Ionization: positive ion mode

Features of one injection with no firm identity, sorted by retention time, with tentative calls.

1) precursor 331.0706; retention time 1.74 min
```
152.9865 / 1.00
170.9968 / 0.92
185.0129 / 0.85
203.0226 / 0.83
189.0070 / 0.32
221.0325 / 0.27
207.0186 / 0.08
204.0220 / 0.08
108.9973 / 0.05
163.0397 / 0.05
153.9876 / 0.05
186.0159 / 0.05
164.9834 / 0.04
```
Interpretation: Reads as metal adduct ion. Confidence 0.53.

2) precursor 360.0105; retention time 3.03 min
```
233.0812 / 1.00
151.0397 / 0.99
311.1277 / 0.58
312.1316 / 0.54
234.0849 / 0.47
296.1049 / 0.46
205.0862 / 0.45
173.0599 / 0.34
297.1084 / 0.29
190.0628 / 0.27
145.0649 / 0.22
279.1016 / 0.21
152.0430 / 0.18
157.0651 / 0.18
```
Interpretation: Unassigned.

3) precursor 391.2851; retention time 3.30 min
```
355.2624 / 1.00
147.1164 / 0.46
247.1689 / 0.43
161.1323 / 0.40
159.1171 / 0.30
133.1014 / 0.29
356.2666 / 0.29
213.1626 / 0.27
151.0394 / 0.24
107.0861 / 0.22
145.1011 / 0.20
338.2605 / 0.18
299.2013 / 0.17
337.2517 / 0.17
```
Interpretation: Likely formula C24H38O4 ([M+H]+, ion C24H39O4+). Class: Steroids and steroid derivatives. Confidence 0.77.
Peak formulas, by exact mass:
- 107.0861: C8H11+
- 133.1014: C10H13+
- 145.1011: C11H13+
- 147.1164: C11H15+
- 151.0394: C8H7O3+
- 159.1171: C12H15+
- 161.1323: C12H17+
- 247.1689: C16H23O2+
- 338.2605: C24H34O+•
Structure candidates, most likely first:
- CC(CCC(=O)O)C1CCC2C3CC(=O)C4CC(O)CCC4(C)C3CCC12C as [M+H]+ 16%
- 3beta,7beta-Dihydroxychol-5-en-24-oic Acid, CC(CCC(=O)O)C1CCC2C3C(O)C=C4CC(O)CCC4(C)C3CCC12C as [M+H]+ 6%
- Muricholic acid, CC(CCC(=O)O)C1CCC2C3C(O)C(O)C4CC(O)CCC4(C)C3CCC12C as [M+H-H2O]+ 4%
- 12alpha-hydroxy-3-oxo-5beta-cholan-24-oate, CC(CCC(=O)O)C1CCC2C3CCC4CC(=O)CCC4(C)C3CC(O)C12C as [M+H]+ 4%
- not listed 70%

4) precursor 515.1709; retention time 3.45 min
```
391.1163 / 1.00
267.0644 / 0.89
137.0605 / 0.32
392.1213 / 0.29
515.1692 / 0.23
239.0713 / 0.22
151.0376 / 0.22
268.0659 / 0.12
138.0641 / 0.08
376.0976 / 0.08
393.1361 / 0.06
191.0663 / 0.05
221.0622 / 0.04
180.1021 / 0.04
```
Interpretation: Likely formula C30H26O8 ([M+H]+, ion C30H27O8+).

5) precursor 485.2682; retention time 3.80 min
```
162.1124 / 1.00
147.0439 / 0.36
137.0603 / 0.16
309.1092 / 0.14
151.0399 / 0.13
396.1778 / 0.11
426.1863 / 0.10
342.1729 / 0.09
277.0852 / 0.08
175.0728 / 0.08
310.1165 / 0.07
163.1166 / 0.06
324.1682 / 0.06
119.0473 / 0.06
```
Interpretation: Low-mass fragments fit 162.1124 C7H16NO3+, 137.0603 C8H9O2+.

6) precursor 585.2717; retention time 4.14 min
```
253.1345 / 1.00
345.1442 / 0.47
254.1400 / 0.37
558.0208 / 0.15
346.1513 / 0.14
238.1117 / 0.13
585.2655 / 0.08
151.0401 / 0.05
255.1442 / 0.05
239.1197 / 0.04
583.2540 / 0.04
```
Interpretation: Likely formula C33H36N4O6 ([M+H]+, ion C33H37N4O6+). Confidence 0.91.
Peak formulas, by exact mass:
- 151.0401: C8H7O3+
- 253.1345: C16H17N2O+
- 345.1442: C18H21N2O5+
- 585.2655: C33H37N4O6+ precursor
Structure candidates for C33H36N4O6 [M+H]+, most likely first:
- C=CC1=C(C)C(=Cc2[nH]c(Cc3[nH]c(C=C4NC(=O)C(C)=C4CCC(=O)O)c(CCC(=O)O)c3C)c(C)c2C=C)NC1=O 14%
- C=CC1=C(C)C(=O)NC1=Cc1[nH]c(Cc2[nH]c(C=C3NC(=O)C(C)=C3CCC(=O)O)c(CCC(=O)O)c2C)c(C=C)c1C 7%
- C=C=c1c(C)c(O)[nH]c1=Cc1[nH]c(Cc2[nH]c(C=c3[nH]c(O)c(C)c3=CCC(=O)O)c(CCC(=O)O)c2C)c(C)c1C=C 4%
- not listed 75%

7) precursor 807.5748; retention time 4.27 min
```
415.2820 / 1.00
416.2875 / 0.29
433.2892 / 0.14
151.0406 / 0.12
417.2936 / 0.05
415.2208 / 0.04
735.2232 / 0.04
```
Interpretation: The ion is C48H80NaO8+. This scan alone may not settle the call. Confidence 0.95.
Peak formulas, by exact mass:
- 415.2820: C24H40NaO4+
- 433.2892: C33H37+

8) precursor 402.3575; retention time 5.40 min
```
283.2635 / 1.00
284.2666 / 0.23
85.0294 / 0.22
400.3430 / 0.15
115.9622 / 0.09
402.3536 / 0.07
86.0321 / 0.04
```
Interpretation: Formula candidates: C23H48NO4+ (score 0.17, explains 33%).

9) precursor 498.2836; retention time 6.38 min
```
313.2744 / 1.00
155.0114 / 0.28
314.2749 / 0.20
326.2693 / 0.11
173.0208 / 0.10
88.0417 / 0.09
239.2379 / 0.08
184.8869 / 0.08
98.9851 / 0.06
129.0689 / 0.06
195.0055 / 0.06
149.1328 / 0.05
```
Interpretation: Probably LPS 16:0, C22H44NO9P, as [M+H]+. Confidence 0.75.
Peak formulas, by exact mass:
- 98.9851: H4O4P+
- 149.1328: C11H17+
- 155.0114: C3H8O5P+
- 173.0208: C3H10O6P+
- 195.0055: C5H8O6P+
- 239.2379: C16H31O+
- 313.2744: C19H37O3+
- 326.2693: C19H36NO3+

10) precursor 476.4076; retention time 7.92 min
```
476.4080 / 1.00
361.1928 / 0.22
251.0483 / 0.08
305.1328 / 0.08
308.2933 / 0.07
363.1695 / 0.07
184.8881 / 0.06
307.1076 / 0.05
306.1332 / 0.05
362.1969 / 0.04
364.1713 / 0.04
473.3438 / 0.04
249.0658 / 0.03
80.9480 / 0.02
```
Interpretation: The ion is C28H55NNaO3+. This ion alone may not settle the call.

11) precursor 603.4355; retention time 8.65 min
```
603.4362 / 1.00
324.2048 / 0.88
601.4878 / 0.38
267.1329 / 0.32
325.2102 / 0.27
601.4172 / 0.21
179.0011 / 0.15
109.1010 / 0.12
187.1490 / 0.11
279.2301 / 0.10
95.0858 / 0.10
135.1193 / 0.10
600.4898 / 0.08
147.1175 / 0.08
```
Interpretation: Low-mass fragments fit 147.1175 C11H15+, 109.1010 C8H13+, 95.0858 C7H11+.
